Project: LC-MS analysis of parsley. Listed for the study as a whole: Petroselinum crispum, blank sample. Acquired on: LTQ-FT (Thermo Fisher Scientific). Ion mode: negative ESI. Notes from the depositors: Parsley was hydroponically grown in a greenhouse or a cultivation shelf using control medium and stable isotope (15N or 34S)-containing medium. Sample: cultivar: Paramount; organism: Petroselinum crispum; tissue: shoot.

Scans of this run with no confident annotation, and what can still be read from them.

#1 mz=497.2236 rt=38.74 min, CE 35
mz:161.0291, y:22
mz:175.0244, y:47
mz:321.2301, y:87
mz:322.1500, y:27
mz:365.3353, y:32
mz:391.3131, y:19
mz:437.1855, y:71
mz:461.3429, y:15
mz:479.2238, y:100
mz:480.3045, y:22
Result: Tentative composition C21H37O13-. This scan alone may not settle the call. Some main peaks are unassigned, so the spectrum may be mixed.

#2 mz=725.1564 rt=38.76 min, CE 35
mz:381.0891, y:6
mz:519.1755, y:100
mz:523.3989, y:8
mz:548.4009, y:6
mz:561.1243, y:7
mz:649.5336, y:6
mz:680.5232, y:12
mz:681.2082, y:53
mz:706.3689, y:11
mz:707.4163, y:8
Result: Ion formula C31H33O20-; adduct and structure open. This scan alone may not settle the call.

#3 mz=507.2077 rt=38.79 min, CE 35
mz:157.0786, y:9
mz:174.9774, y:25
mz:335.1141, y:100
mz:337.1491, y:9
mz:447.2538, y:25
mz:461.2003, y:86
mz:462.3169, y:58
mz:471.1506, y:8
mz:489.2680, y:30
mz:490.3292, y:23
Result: Tentative composition C22H35O13-. This scan alone may not settle the call. Some main peaks are unassigned, so the spectrum may be mixed.

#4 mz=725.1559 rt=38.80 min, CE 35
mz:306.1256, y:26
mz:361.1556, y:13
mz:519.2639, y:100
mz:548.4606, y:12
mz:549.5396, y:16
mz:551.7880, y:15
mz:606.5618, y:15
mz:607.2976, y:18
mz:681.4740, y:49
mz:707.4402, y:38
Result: Ion formula C31H33O20-; adduct and structure open. This scan alone may not settle the call. Some main peaks are unassigned, so the spectrum may be mixed.

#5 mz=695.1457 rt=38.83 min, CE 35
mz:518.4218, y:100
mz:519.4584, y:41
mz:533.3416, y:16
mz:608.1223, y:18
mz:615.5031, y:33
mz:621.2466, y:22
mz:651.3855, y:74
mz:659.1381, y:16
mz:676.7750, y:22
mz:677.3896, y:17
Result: Tentative composition C30H31O19-. Some main peaks are unassigned, so the spectrum may be mixed.

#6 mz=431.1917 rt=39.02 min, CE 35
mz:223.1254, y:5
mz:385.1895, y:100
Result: Tentative composition C20H31O10-. This scan alone may not settle the call.

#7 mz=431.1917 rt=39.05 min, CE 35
mz:223.0567, y:6
mz:385.1521, y:100, annotation:C18H25O9- (C2H6O lost)
Result: Tentative composition C20H31O10-.

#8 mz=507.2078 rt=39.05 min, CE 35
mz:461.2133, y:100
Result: Tentative composition C22H35O13-. This scan alone may not settle the call. Some main peaks are unassigned, so the spectrum may be mixed.

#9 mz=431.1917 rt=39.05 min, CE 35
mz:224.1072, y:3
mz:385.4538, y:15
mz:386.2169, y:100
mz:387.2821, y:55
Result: Tentative composition C20H31O10-. This scan alone may not settle the call. Some main peaks are unassigned, so the spectrum may be mixed.

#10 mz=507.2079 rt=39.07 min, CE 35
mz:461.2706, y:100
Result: Tentative composition C22H35O13-. Some main peaks are unassigned, so the spectrum may be mixed.

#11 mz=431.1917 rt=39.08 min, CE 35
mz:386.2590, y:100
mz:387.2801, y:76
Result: Tentative composition C20H31O10-. This scan alone may not settle the call. Some main peaks are unassigned, so the spectrum may be mixed.

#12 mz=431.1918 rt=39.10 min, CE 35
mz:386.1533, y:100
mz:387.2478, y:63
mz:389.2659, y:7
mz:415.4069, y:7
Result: Tentative composition C20H31O10-. This scan alone may not settle the call. Some main peaks are unassigned, so the spectrum may be mixed.

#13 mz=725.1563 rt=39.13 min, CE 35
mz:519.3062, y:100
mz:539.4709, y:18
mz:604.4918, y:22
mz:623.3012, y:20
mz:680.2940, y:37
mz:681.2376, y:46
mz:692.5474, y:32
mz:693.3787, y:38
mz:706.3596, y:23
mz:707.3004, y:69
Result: Ion formula C31H33O20-; adduct and structure open. This scan alone may not settle the call. Some main peaks are unassigned, so the spectrum may be mixed.

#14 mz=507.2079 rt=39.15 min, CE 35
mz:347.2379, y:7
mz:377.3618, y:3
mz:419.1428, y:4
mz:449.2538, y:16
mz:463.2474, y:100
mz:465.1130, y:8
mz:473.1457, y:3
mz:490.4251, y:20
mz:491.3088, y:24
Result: Tentative composition C22H35O13-. This scan alone may not settle the call. Some main peaks are unassigned, so the spectrum may be mixed.

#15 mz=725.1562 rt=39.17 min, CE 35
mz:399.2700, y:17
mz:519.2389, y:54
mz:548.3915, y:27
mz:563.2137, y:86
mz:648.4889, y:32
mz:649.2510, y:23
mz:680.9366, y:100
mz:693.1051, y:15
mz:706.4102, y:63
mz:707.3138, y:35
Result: Ion formula C31H33O20-; adduct and structure open. This scan alone may not settle the call. Some main peaks are unassigned, so the spectrum may be mixed.

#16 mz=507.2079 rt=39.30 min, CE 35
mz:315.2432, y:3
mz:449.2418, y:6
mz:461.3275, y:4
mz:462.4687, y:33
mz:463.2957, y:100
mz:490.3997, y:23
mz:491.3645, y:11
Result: Tentative composition C22H35O13-. This scan alone may not settle the call. Some main peaks are unassigned, so the spectrum may be mixed.

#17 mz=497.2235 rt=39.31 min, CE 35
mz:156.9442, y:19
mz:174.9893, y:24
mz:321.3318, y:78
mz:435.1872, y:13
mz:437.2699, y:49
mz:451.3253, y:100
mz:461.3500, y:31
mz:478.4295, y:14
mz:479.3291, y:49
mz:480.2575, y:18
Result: Tentative composition C21H37O13-. Some main peaks are unassigned, so the spectrum may be mixed.

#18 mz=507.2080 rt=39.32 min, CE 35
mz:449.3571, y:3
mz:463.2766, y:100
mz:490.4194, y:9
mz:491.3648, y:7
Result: Tentative composition C22H35O13-. This scan alone may not settle the call. Some main peaks are unassigned, so the spectrum may be mixed.

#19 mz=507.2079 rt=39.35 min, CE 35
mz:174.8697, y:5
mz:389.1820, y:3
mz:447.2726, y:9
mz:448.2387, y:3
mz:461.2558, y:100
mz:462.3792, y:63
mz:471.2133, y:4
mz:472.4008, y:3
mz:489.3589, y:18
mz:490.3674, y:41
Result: Tentative composition C22H35O13-. This scan alone may not settle the call. Some main peaks are unassigned, so the spectrum may be mixed.

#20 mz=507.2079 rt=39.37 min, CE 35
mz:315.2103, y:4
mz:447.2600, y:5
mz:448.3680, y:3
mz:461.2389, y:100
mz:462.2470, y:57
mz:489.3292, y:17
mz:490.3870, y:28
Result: Tentative composition C22H35O13-. This scan alone may not settle the call. Some main peaks are unassigned, so the spectrum may be mixed.

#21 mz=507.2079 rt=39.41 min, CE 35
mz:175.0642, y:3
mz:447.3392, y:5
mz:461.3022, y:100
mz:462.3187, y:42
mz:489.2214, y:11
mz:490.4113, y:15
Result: Tentative composition C22H35O13-. This scan alone may not settle the call. Some main peaks are unassigned, so the spectrum may be mixed.

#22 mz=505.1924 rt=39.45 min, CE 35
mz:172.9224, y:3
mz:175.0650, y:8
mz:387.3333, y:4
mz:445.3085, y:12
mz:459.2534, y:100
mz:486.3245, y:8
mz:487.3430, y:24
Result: Tentative composition C22H33O13-. Some main peaks are unassigned, so the spectrum may be mixed.

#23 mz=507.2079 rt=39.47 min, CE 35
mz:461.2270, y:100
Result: Tentative composition C22H35O13-. This scan alone may not settle the call. Some main peaks are unassigned, so the spectrum may be mixed.

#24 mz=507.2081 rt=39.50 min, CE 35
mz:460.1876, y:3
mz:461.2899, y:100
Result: Ion formula C22H35O13-; adduct and structure open. This scan alone may not settle the call. Some main peaks are unassigned, so the spectrum may be mixed.

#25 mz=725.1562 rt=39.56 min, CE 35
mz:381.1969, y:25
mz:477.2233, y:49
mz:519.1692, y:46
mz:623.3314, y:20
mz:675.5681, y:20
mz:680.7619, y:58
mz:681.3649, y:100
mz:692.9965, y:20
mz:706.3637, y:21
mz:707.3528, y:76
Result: Tentative composition C31H33O20-. This scan alone may not settle the call. Some main peaks are unassigned, so the spectrum may be mixed.

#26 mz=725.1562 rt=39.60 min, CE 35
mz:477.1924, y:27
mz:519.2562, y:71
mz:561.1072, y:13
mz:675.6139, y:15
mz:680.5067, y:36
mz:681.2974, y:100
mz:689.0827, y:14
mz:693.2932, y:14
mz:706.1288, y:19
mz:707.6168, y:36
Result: Tentative composition C31H33O20-. This scan alone may not settle the call. Some main peaks are unassigned, so the spectrum may be mixed.

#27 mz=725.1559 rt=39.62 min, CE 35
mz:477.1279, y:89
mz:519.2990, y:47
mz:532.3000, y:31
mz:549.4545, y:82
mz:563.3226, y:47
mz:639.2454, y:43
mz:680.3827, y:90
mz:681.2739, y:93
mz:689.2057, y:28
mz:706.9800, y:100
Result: Tentative composition C31H33O20-. This scan alone may not settle the call. Some main peaks are unassigned, so the spectrum may be mixed.

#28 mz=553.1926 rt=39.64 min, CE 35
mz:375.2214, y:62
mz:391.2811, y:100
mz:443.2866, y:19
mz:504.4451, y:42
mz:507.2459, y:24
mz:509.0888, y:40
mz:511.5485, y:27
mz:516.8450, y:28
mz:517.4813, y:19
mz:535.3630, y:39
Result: Tentative composition C26H33O13-. This scan alone may not settle the call. Some main peaks are unassigned, so the spectrum may be mixed.

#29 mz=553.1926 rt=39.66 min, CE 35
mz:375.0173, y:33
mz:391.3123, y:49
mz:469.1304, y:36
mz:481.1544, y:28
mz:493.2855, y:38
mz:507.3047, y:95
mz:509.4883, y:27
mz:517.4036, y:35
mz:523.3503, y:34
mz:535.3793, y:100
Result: Tentative composition C26H33O13-. This scan alone may not settle the call. Some main peaks are unassigned, so the spectrum may be mixed.

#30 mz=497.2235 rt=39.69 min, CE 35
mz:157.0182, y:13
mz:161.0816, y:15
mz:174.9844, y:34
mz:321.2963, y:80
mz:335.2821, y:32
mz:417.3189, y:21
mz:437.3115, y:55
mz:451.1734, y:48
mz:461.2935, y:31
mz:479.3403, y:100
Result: Tentative composition C21H37O13-. Some main peaks are unassigned, so the spectrum may be mixed.
